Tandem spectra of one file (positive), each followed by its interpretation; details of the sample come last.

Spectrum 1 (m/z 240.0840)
mz 73.029 intens 4
mz 87.044 intens 78 C4H7O2+
mz 89.060 intens 3
mz 90.117 intens 3
mz 97.102 intens 3
mz 158.081 intens 26 C7H12NO3+ (loss of C2H3NaO2)
mz 172.097 intens 100 C8H14NO3+ (loss of CHNaO2)
mz 217.093 intens 3
mz 223.169 intens 3
mz 240.084 intens 12 C9H15NNaO5+ (precursor)
Identity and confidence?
Best ion formula, uncertain: C9H15NNaO5+. This ion alone may not settle the call. It comes off at 289 s.

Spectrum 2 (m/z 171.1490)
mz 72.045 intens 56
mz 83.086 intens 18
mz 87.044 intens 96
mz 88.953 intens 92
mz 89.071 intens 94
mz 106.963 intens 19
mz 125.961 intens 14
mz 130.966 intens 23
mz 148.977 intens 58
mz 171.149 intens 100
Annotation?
Likely formula C9H18N2O ([M+H]+, ion C9H19N2O+). Some main peaks are unassigned, so the spectrum may be mixed. It comes off at 298 s.

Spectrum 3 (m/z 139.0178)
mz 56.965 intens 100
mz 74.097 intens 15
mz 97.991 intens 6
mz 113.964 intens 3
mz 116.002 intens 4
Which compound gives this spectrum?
Reads as inorganic or metal-containing ion. It comes off at 300 s.

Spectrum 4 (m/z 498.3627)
mz 57.034 intens 4
mz 59.050 intens 100 C3H7O+
mz 75.897 intens 3
mz 97.065 intens 4 C6H9O+
mz 115.075 intens 30 C6H11O2+
mz 117.091 intens 26 C6H13O2+
mz 175.133 intens 14 C9H19O3+
mz 297.752 intens 3
mz 303.118 intens 3
mz 429.028 intens 3
What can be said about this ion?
Likely formula C24H48O9 ([M+NH4]+, ion C24H52NO9+). It comes off at 282 s.

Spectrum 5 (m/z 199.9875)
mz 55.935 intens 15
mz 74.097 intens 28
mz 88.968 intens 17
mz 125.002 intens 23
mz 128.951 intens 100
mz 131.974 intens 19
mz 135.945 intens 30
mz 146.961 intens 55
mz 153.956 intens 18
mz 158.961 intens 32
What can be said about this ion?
Reads as inorganic or metal-containing ion. It comes off at 267 s.

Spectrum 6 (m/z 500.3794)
mz 57.034 intens 5 C3H5O+
mz 59.050 intens 100 C3H7O+
mz 117.091 intens 46 C6H13O2+
mz 175.132 intens 14 C9H19O3+
mz 328.256 intens 3
Annotation?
[M+NH4]+ of C24H50O9, probably PPG (8), CC(O)COC(C)COC(C)COC(C)COC(C)COC(C)COC(C)COC(C)CO. It comes off at 272 s.
Ranked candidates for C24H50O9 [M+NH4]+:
  PPG (8), CC(O)COC(C)COC(C)COC(C)COC(C)COC(C)COC(C)COC(C)CO: 0.72
  CC(O)COC(C)COC(C)COC(C)COCC(C)OCC(C)OCC(C)OCC(C)O: 0.06
  none of these: 0.22

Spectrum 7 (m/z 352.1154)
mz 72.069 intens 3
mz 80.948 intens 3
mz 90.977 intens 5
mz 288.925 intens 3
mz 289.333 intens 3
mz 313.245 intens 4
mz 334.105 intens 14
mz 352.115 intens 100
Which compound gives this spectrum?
Ion formula C18H19NNaO5+; adduct and structure open. This ion alone may not settle the call. It comes off at 303 s.

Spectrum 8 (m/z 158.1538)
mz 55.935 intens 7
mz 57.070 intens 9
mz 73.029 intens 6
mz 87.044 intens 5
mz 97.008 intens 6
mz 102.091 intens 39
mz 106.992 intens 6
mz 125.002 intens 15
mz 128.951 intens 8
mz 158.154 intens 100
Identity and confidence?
Likely formula C9H19NO ([M+H]+, ion C9H20NO+). It comes off at 290 s.

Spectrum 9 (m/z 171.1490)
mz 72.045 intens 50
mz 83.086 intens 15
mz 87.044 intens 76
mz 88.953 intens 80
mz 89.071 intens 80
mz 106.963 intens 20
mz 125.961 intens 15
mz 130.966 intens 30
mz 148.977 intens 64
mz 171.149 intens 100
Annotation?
Likely formula C9H18N2O ([M+H]+, ion C9H19N2O+). Some main peaks are unassigned, so the spectrum may be mixed. It comes off at 278 s.

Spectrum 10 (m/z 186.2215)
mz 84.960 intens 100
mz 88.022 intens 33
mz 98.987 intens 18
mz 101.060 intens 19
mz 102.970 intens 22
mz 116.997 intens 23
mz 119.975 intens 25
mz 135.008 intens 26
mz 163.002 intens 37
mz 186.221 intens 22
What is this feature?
Ion formula C12H28N+; adduct and structure open. This scan alone may not settle the call. Some main peaks are unassigned, so the spectrum may be mixed. It comes off at 302 s.

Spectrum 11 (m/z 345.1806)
mz 241.236 intens 3
mz 268.096 intens 100 C16H14NO3+ (loss of C3H11NO)
mz 269.100 intens 11
mz 286.107 intens 45 C16H16NO4+ (loss of C3H9N)
mz 287.111 intens 5
mz 298.107 intens 24
mz 299.110 intens 10
mz 300.122 intens 11 C17H18NO4+ (loss of C2H7N)
mz 316.117 intens 12
mz 317.121 intens 5
Annotation?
Best ion formula, uncertain: C19H25N2O4+. It comes off at 297 s.
Ranked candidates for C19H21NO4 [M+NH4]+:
  CC(C)OC(=O)c1cc2cc3c4c(c2oc1=O)CCCN4CCC3: 0.43
  none of these: 0.57

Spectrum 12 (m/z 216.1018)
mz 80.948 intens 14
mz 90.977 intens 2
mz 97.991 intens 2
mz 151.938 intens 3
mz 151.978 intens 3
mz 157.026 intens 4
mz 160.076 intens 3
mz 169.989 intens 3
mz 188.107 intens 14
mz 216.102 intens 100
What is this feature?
Best ion formula, uncertain: C13H14NO2+. This scan alone may not settle the call. It comes off at 288 s.

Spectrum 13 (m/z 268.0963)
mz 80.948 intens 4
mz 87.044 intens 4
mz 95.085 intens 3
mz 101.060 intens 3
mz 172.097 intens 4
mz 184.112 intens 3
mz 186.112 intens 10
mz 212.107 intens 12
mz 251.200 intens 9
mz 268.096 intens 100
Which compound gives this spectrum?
Ion formula C16H14NO3+; adduct and structure open. This scan alone may not settle the call. It comes off at 292 s.

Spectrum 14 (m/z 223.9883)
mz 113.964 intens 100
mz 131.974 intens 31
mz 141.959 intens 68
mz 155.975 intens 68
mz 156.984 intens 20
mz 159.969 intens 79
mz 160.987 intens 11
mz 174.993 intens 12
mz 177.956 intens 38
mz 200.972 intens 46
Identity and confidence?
Reads as inorganic or metal-containing ion. It comes off at 303 s.

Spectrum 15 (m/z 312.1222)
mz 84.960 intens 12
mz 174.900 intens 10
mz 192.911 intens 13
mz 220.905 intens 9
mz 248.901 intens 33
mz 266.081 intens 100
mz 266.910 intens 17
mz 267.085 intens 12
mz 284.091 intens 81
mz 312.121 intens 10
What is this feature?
Neutral losses: C2H4 to 284.091, C2H6O to 266.081. Formula: undetermined. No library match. It comes off at 291 s.

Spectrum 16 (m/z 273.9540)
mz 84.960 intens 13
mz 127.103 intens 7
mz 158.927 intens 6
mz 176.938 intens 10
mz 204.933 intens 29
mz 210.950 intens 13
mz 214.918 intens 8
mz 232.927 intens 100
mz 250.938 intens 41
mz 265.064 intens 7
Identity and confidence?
Reads as inorganic or metal-containing ion. It comes off at 269 s.

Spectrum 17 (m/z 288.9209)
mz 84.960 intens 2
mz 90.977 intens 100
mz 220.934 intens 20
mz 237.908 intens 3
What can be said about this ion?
Reads as inorganic or metal-containing ion. It comes off at 298 s.

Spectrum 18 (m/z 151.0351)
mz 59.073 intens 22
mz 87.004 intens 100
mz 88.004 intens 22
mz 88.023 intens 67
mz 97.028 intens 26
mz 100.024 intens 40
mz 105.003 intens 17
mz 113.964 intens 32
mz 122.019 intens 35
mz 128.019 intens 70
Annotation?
Reads as magnesium adduct ion (MgC5H7N2O2+). It comes off at 275 s.

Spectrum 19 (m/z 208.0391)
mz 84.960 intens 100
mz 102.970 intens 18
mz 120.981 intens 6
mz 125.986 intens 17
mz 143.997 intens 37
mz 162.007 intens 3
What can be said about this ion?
Reads as calcium adduct ion (CaC7H10N3O2+). It comes off at 267 s.

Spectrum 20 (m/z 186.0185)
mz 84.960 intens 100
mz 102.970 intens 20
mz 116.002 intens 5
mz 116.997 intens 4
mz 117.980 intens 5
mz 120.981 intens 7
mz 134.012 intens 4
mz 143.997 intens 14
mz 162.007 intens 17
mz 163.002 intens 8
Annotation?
Reads as calcium adduct ion (CaC4H8N3O3+). It comes off at 284 s.

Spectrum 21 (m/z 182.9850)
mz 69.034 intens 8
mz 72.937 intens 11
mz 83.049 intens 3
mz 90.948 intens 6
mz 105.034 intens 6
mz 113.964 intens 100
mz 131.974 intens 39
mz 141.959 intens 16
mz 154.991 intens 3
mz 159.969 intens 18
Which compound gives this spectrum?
Reads as inorganic or metal-containing ion. It comes off at 294 s.

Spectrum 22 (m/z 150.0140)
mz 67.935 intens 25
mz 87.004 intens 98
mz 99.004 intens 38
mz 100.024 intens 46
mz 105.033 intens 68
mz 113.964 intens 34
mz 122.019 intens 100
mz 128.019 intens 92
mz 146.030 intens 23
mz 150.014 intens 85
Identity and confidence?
Reads as magnesium adduct ion (MgC4H7O3Na+). It comes off at 295 s.

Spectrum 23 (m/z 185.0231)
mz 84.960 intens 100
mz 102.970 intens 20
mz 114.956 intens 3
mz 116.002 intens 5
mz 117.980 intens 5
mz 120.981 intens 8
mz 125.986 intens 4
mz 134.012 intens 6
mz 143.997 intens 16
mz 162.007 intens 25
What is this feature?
Reads as calcium adduct ion (CaC5H9N2O3+). It comes off at 296 s.

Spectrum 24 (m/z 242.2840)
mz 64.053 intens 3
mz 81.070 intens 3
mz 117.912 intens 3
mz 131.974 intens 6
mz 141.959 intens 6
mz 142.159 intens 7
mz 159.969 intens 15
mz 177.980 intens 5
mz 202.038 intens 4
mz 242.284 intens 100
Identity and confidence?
Best ion formula, uncertain: C16H36N+. It comes off at 272 s.

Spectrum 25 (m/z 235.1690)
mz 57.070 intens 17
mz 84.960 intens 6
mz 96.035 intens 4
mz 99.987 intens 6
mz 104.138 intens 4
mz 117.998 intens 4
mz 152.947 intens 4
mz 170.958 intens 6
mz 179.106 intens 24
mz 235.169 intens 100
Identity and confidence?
Ion formula C15H23O2+; adduct and structure open. This scan alone may not settle the call. It comes off at 288 s.

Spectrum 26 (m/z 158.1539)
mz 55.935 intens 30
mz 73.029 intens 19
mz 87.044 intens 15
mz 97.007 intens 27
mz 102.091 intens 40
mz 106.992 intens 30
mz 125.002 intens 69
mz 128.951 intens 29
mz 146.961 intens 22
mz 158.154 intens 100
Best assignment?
Likely formula C9H19NO ([M+H]+, ion C9H20NO+). Some main peaks are unassigned, so the spectrum may be mixed. It comes off at 270 s.

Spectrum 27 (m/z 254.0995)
mz 57.070 intens 4
mz 82.945 intens 4
mz 87.044 intens 62 C4H7O2+
mz 101.059 intens 10 C5H9O2+
mz 172.097 intens 100 C8H14NO3+ (loss of C2H3NaO2)
mz 173.100 intens 4
mz 186.113 intens 12 C9H16NO3+ (loss of CHNaO2)
mz 194.079 intens 3
mz 195.137 intens 4
mz 254.099 intens 6 C10H17NNaO5+ (precursor)
Which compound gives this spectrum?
[M+Na]+ of C10H17NO5; best candidate, uncertain: 2-[acetyl(2-acetyloxyethyl)amino]ethyl acetate, CC(=O)OCCN(CCOC(C)=O)C(C)=O. It comes off at 300 s.
Ranked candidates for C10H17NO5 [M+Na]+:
  2-[acetyl(2-acetyloxyethyl)amino]ethyl acetate, CC(=O)OCCN(CCOC(C)=O)C(C)=O: 0.64
  none of these: 0.36

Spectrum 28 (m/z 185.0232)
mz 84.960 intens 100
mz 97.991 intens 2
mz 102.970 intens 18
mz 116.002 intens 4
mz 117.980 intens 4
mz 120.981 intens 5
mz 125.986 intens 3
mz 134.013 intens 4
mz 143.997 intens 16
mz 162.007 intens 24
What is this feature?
Reads as calcium adduct ion (CaC5H9N2O3+). It comes off at 273 s.

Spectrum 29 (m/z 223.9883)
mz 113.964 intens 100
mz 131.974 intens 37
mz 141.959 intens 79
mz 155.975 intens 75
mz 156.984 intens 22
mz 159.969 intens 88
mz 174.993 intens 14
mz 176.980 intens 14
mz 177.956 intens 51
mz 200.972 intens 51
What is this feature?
Reads as inorganic or metal-containing ion. It comes off at 270 s.

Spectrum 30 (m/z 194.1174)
mz 58.066 intens 16 C3H8N+
mz 107.049 intens 3 C7H7O+ (loss of C4H9NO)
mz 111.968 intens 1
mz 135.044 intens 59 C8H7O2+ (loss of C3H9N)
mz 136.048 intens 3
mz 194.118 intens 100 C11H16NO2+ (precursor)
What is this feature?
[M]+ of C11H16NO2; best candidate, uncertain: (4-carboxyphenyl)methyl-trimethylazanium, C[N+](C)(C)Cc1ccc(C(=O)O)cc1. It comes off at 289 s.
Ranked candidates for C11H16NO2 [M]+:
  (4-carboxyphenyl)methyl-trimethylazanium, C[N+](C)(C)Cc1ccc(C(=O)O)cc1: 0.58
  (3-carboxyphenyl)methyl-trimethylazanium, C[N+](C)(C)Cc1cccc(C(=O)O)c1: 0.06
  none of these: 0.36

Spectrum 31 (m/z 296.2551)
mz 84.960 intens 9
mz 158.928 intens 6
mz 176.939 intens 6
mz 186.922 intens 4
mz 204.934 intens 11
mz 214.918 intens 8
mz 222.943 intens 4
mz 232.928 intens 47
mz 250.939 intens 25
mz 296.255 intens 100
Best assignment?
Reads as inorganic or metal-containing ion. It comes off at 299 s.

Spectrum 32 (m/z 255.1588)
mz 57.070 intens 10 C4H9+
mz 109.101 intens 17 C8H13+
mz 139.075 intens 12 C8H11O2+
mz 149.132 intens 12 C11H17+
mz 151.148 intens 12 C11H19+
mz 167.143 intens 8 C11H19O+ (loss of C3H4O3)
mz 172.097 intens 8
mz 195.138 intens 100 C12H19O2+ (loss of C2H4O2)
mz 196.141 intens 8
mz 232.928 intens 12
Best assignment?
Likely formula C14H22O4 ([M+H]+, ion C14H23O4+). It comes off at 285 s.

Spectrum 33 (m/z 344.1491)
mz 298.107 intens 100 C17H16NO4+ (loss of C2H6O)
mz 299.110 intens 11
mz 316.118 intens 43 C17H18NO5+ (loss of C2H4)
mz 317.121 intens 5
Annotation?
Likely formula C19H21NO5 ([M+H]+, ion C19H22NO5+). It comes off at 294 s.

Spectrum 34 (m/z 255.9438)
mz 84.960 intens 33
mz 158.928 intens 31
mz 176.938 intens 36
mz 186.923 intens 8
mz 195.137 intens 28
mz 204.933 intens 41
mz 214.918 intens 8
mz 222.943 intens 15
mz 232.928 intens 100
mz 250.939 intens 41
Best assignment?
Reads as inorganic or metal-containing ion. It comes off at 283 s.

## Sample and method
Acquired on: Q Exactive
Preparation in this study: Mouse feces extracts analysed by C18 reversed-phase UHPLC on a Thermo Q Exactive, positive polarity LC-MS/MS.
Sample metadata: run type: standard
Dataset: SEED - Fpr1
Tags: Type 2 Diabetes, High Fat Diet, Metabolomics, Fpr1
